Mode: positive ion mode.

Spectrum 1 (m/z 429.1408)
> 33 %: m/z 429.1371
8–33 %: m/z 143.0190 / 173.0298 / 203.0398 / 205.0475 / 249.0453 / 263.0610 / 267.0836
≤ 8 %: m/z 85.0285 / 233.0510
By mass alone: 85.0285 C4H5O2+. No formula scored well. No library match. Retention 18 s.

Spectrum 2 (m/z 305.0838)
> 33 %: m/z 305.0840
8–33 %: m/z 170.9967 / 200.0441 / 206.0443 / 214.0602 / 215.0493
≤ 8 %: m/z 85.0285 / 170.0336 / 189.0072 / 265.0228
Tentative composition C10H18NaO9+. A better scan would help confirm this. Retention 18 s.

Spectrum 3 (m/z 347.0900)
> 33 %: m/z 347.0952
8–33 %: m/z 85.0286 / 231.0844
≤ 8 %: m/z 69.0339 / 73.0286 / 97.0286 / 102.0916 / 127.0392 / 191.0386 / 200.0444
By mass alone: 127.0392 C6H7O3+, 102.0916 C5H12NO+, 85.0286 C4H5O2+, 73.0286 C3H5O2+, 69.0339 C4H5O+. No formula scored well. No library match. Retention 19 s.

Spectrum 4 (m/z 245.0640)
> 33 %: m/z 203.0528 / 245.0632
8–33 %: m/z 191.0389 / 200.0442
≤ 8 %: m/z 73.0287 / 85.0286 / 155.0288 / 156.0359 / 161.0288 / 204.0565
Ion C8H14NaO7+, likely [M+Na]+ of C8H14O7; structure open. A better scan would help confirm this. Retention 19 s.
Peaks: 73.0287 C3H5O2+; 85.0286 C4H5O2+; 203.0528 C6H12NaO6+ (C2H2O lost); 245.0632 precursor

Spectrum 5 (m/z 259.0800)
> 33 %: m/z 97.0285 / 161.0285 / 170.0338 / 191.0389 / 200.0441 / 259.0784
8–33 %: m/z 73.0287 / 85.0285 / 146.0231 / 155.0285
Tentative composition C9H16NaO7+. This ion alone may not settle the call. Retention 20 s.

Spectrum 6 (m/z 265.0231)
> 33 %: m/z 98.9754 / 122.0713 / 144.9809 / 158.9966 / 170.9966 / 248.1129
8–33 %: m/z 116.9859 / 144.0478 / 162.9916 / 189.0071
Reads as calcium adduct ion (CaC7H13O8+). A better scan would help confirm this. Retention 20 s.

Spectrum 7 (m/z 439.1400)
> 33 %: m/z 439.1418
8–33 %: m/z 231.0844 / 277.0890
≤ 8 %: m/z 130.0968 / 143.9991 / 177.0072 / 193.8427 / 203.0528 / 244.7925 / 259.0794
Ion C15H28NaO13+, likely [M+Na]+ of C15H28O13; structure open. A better scan would help confirm this. Retention 21 s.
Peaks: 203.0528 C6H12NaO6+; 231.0844 C8H16NaO6+; 259.0794 C9H16NaO7+; 277.0890 C9H18NaO8+; 439.1418 precursor

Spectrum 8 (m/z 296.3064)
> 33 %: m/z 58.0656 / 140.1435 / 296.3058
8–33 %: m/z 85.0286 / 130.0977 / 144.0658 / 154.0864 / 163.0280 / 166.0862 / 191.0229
By mass alone: 140.1435 C9H18N+, 85.0286 C4H5O2+, 58.0656 C3H8N+. No formula scored well. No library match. Retention 21 s.

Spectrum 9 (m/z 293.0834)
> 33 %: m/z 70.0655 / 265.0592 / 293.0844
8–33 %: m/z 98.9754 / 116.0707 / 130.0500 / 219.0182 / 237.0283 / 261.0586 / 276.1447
Mass differences fit CH4O to 261.0586. By mass alone: 70.0655 C4H8N+. Often a marker: 70.0655 (proline immonium); isomers are possible. No formula scored well. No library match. Retention 21 s.

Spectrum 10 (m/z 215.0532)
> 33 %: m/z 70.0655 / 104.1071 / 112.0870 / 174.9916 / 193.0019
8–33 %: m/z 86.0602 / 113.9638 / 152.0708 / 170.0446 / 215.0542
No formula scored well. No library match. Retention 21 s.

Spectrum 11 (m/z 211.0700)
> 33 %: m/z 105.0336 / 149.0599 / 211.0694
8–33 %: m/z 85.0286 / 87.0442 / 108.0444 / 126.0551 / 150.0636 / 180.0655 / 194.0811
Tentative formulas, best first: C9H11N2O4+ (score 0.67, explains 83%). The first would be C9H10N2O4 as [M+H]+. If C9H11N2O4+: main product ions: 126.0551 C6H8NO2+, 108.0444 C6H6NO+, 105.0336 C7H5O+, 87.0442 C4H7O2+, 85.0286 C4H5O2+. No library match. Retention 22 s.

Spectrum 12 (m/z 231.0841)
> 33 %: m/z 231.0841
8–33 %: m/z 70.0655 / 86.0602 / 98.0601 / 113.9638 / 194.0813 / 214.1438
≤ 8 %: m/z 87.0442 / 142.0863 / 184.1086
By mass alone: 87.0442 C4H7O2+, 86.0602 C4H8NO+, 70.0655 C4H8N+. Often a marker: 70.0655 (proline immonium); isomers are possible. No formula scored well. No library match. Retention 22 s.

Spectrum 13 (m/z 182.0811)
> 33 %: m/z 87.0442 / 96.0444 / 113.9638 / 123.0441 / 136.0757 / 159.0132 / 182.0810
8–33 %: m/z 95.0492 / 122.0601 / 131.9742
Tentatively Tyrosine, NC(Cc1ccc(O)cc1)C(=O)O (C9H11NO3, [M+H]+). Retention 22 s.
Peaks: 87.0442 C4H7O2+ (C5H5NO lost); 95.0492 C6H7O+ (C3H5NO2 lost); 96.0444 C5H6NO+ (C4H6O2 lost); 122.0601 C7H8NO+ (C2H4O2 lost); 123.0441 C7H7O2+ (C2H5NO lost); 136.0757 C8H10NO+ (CH2O2 lost); 182.0810 precursor
Candidates for C9H11NO3 [M+H]+, with the chance of each: Tyrosine, NC(Cc1ccc(O)cc1)C(=O)O 0.65; something else 0.35

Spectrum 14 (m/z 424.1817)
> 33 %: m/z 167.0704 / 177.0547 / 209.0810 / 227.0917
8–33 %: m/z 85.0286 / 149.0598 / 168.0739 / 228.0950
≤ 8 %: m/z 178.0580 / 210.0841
[M+NH4]+ of C17H26O11; a weak lead is COc1cc(C(O)C(CO)OC2OC(CO)C(O)C(O)C2O)cc(OC)c1O or something close to it. Retention 23 s.
Peaks: 85.0286 C4H5O2+; 149.0598 C9H9O2+; 167.0704 C9H11O3+; 177.0547 C10H9O3+; 209.0810 C11H13O4+; 227.0917 C11H15O5+
Candidates for C17H26O11 [M+NH4]+, with the chance of each: COc1cc(C(O)C(O)CO)cc(OC)c1OC1OC(CO)C(O)C(O)C1O 0.15; COc1cc(C(O)C(CO)OC2OC(CO)C(O)C(O)C2O)cc(OC)c1O 0.13; COc1cc(C(OC2OC(CO)C(O)C(O)C2O)C(O)CO)cc(OC)c1O 0.12; COc1cc(C(O)C(O)COC2OC(CO)C(O)C(O)C2O)cc(OC)c1O 0.03; something else 0.57

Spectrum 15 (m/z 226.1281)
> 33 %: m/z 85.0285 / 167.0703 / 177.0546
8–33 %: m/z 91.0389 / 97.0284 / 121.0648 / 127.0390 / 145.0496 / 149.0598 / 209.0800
Ion C8H20NO6+, likely [M+NH4]+ of C8H16O6; structure open. Some main peaks are unassigned, so the spectrum may be mixed. Retention 23 s.

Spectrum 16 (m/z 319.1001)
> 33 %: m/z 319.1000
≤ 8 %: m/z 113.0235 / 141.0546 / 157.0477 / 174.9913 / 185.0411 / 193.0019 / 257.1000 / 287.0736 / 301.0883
Mass differences fit CH4O to 287.0736, C6H10O5 to 157.0477. By mass alone: 113.0235 C5H5O3+. No formula scored well. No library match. Retention 23 s.

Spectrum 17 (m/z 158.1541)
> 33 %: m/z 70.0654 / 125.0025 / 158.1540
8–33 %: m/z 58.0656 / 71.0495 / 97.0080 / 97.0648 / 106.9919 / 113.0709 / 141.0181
Ion formula C9H20NO+; adduct and structure open. Retention 23 s.

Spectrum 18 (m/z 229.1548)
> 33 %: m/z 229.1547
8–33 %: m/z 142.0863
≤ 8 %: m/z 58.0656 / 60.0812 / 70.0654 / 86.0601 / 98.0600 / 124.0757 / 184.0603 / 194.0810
[M]+ of C11H21N2O3, probably Tmap, CC(C(=O)N1CCCC1C(=O)[O-])[N+](C)(C)C. Retention 24 s.
Peaks: 58.0656 C3H8N+; 60.0812 C3H10N+ protonated trimethylamine; 70.0654 C4H8N+ pyrrolinium (proline/pyrrolidine immonium); 86.0601 C4H8NO+; 98.0600 C5H8NO+; 124.0757 C7H10NO+; 142.0863 C7H12NO2+ (C4H9NO lost); 229.1547 precursor
Candidates for C11H20N2O3 [M]+, with the chance of each: Tmap, CC(C(=O)N1CCCC1C(=O)[O-])[N+](C)(C)C 0.79; something else 0.21

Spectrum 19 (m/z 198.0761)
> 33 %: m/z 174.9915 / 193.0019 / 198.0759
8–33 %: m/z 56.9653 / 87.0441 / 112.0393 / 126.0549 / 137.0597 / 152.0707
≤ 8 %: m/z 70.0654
Reads as calcium adduct ion (CaC3H16N3O4+). Retention 24 s.

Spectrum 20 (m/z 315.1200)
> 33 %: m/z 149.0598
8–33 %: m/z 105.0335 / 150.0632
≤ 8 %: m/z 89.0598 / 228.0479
[M+H]+ of C18H18O5, probably Diethylene glycol dibenzoate, O=C(OCCOCCOC(=O)c1ccccc1)c1ccccc1. Retention 25 s.
Peaks: 105.0335 C7H5O+ benzoyl; 149.0598 C9H9O2+ (*CCOC(=O)c1ccccc1)
Candidates for C18H18O5 [M+H]+, with the chance of each: Diethylene glycol dibenzoate, O=C(OCCOCCOC(=O)c1ccccc1)c1ccccc1 0.83; something else 0.17

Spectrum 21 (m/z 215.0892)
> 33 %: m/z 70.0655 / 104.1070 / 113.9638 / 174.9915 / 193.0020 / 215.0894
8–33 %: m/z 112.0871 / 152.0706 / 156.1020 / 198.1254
By mass alone: 70.0655 C4H8N+. Often a marker: 70.0655 (proline immonium); isomers are possible. No formula scored well. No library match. Retention 25 s.

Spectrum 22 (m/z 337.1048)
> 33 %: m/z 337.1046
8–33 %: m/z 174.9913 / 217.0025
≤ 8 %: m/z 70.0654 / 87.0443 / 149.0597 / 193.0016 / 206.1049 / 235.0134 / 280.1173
By mass alone: 87.0443 C4H7O2+, 70.0654 C4H8N+. Often a marker: 70.0654 (proline immonium); isomers are possible. No formula scored well. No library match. Retention 25 s.

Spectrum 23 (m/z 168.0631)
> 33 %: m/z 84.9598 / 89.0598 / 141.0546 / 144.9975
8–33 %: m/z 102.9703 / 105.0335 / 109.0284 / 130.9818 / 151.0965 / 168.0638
By mass alone: 89.0598 C4H9O2+. Often a marker: 89.0598 (polyethylene glycol unit); isomers are possible. No formula scored well. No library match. Retention 25 s.

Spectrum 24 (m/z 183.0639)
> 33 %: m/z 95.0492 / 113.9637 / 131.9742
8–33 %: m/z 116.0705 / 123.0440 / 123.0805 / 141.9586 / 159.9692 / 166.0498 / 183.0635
Tentative composition C9H11O4+. A better scan would help confirm this. Some main peaks are unassigned, so the spectrum may be mixed. Retention 26 s.

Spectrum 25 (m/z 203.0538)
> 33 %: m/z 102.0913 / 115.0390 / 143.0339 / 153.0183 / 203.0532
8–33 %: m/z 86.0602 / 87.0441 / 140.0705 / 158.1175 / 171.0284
Ion formula C8H11O6+; adduct and structure open. A better scan would help confirm this. Retention 26 s.
Peaks: 87.0441 C4H7O2+; 115.0390 C5H7O3+ (C3H4O3 lost); 143.0339 C6H7O4+ (C2H4O2 lost); 153.0183 C7H5O4+ (CH6O2 lost); 171.0284 C7H7O5+ (CH4O lost); 203.0532 precursor
Candidates for C8H10O6 [M+H]+, with the chance of each: CC(=O)OC1C2OCC(O)C1OC2=O 0.11; 2-(3,4-dihydroxy-5-oxo-2H-furan-2-yl)ethyl acetate, CC(=O)OCCC1OC(=O)C(O)=C1O 0.03; something else 0.86

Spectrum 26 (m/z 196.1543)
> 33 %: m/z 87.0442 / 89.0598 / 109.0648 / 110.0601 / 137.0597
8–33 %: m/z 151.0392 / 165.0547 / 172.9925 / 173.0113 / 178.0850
Ion formula C8H22NO4+; adduct and structure open. A better scan would help confirm this. Some main peaks are unassigned, so the spectrum may be mixed. Retention 26 s.

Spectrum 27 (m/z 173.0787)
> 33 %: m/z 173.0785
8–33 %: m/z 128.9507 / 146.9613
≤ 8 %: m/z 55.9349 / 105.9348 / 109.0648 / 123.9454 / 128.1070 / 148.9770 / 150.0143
Tentative composition C6H14NaO4+. A better scan would help confirm this. Retention 27 s.

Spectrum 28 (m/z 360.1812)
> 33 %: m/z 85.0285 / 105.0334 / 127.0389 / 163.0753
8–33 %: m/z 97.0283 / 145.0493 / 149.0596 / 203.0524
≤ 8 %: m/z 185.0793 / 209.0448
[M+NH4]+ of C20H22O5; a weak lead is Di(propylene glycol) dibenzoate, CC(COCC(C)OC(=O)c1ccccc1)OC(=O)c1ccccc1 or something close to it. Likely class: Benzene and substituted derivatives. A better scan would help confirm this. Retention 27 s.
Peaks: 85.0285 C4H5O2+; 97.0283 C5H5O2+; 105.0334 C7H5O+; 127.0389 C6H7O3+; 145.0493 C6H9O4+; 149.0596 C9H9O2+; 163.0753 C10H11O2+; 209.0448 C10H9O5+
Candidates for C20H22O5 [M+NH4]+, with the chance of each: Di(propylene glycol) dibenzoate, CC(COCC(C)OC(=O)c1ccccc1)OC(=O)c1ccccc1 0.29; 2-(2-benzoyloxypropoxy)propyl benzoate, CC(COC(=O)c1ccccc1)OCC(C)OC(=O)c1ccccc1 0.15; 2-(1-benzoyloxypropan-2-yloxy)propyl benzoate, CC(COC(=O)c1ccccc1)OC(C)COC(=O)c1ccccc1 0.08; 3-(3-benzoyloxypropoxy)propyl benzoate, O=C(OCCCOCCCOC(=O)c1ccccc1)c1ccccc1 0.04; something else 0.44

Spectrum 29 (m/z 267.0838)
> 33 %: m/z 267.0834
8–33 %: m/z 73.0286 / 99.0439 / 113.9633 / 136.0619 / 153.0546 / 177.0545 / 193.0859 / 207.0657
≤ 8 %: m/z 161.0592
Tentative composition C11H16NaO6+. A better scan would help confirm this. Retention 28 s.
Peaks: 73.0286 C3H5O2+; 99.0439 C5H7O2+; 153.0546 C8H9O3+; 161.0592 C10H9O2+; 177.0545 C10H9O3+ (CH7NaO3 lost); 193.0859 C11H13O3+ (H3NaO3 lost); 207.0657 C11H11O4+ (H5NaO2 lost); 267.0834 precursor

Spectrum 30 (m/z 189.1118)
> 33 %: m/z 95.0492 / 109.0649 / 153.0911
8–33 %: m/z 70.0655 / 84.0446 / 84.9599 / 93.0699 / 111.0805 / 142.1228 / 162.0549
Mass differences fit 2 H2O to 153.0911. By mass alone: 70.0655 C4H8N+. No formula scored well. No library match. Retention 28 s.

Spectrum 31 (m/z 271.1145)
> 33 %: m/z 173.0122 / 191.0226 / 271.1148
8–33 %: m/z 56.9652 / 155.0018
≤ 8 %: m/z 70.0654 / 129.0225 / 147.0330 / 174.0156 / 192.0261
Tentative composition C11H20NaO6+. A better scan would help confirm this. Some main peaks are unassigned, so the spectrum may be mixed. Retention 28 s.

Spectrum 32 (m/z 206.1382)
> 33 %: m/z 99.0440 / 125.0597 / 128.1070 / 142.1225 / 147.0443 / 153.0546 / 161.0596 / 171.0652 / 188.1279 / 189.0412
Ion formula C9H20NO4+; adduct and structure open. Retention 29 s.
Peaks: 99.0440 C5H7O2+; 125.0597 C7H9O2+ (C2H11NO2 lost); 128.1070 C7H14NO+ (C2H6O3 lost); 142.1225 C8H16NO+ (CH2O2 + H2O lost); 188.1279 C9H18NO3+ (H2O lost)
Candidates for C9H19NO4 [M+H]+, with the chance of each: CC(C)CC(NC(C)C(O)O)C(=O)O 0.17; CCC(C)C(NC(C)C(O)O)C(=O)O 0.13; something else 0.70

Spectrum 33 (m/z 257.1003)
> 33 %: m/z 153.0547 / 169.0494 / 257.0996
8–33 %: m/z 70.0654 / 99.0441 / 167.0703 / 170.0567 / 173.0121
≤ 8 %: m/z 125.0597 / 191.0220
By mass alone: 70.0654 C4H8N+. Often a marker: 70.0654 (proline immonium); isomers are possible. No formula scored well. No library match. Retention 29 s.

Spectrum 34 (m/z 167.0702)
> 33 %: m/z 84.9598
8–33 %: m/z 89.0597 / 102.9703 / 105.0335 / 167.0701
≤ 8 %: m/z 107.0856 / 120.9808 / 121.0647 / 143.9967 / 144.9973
Ion formula C9H11O3+; adduct and structure open. May be an in-source fragment. Some main peaks are unassigned, so the spectrum may be mixed. Retention 29 s.

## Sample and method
Species: Homo sapiens
MS platform: Q Exactive
Study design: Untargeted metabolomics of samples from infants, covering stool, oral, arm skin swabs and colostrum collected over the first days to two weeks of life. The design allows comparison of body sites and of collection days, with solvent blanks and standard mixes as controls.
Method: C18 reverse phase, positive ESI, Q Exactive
Time: day 7
Material: arm skin swab
Extract: ethanol-water (9:1)
Repository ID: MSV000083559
